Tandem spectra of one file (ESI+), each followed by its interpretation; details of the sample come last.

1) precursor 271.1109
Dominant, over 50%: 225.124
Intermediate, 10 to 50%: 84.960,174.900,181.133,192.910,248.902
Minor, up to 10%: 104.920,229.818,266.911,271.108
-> Ion formula probably C12H19N2O3S+. Another ion of the same compound would help confirm this. Confidence 0.83. RT 3.6 min.

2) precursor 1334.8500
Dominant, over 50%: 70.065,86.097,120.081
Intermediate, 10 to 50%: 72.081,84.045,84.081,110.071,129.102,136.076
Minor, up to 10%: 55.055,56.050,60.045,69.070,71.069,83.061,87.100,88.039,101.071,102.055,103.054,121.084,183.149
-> By mass alone: 120.081 C8H10N+, 110.071 C5H8N3+, 86.097 C5H12N+, 84.081 C5H10N+, 70.065 C4H8N+. RT 4.5 min.

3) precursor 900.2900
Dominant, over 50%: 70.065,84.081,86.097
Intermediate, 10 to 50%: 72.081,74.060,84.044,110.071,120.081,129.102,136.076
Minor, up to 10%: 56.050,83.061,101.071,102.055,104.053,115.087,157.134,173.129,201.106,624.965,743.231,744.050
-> By mass alone: 110.071 C5H8N3+, 86.097 C5H12N+, 84.081 C5H10N+, 72.081 C4H10N+, 70.065 C4H8N+. RT 4.7 min.

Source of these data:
Sample origin: Mus musculus
Acquired on: Q Exactive
Preparation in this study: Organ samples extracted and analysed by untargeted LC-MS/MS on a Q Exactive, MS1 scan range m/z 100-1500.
Sample: material: lung; sex: female
Study: ABX 3D Mouse Plates 22-28
Keywords: 3DMouse
MassIVE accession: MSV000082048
